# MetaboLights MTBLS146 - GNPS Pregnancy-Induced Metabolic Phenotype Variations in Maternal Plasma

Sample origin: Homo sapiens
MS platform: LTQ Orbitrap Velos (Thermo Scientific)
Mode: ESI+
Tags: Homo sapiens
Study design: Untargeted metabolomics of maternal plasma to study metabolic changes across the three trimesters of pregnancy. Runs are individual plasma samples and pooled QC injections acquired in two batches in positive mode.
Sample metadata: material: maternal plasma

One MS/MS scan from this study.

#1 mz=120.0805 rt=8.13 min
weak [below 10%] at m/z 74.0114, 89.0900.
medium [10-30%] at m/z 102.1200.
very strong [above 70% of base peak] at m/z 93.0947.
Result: Ion formula probably C8H10N+. A better scan would help confirm this. Much of the strong signal is not assigned to this ion.
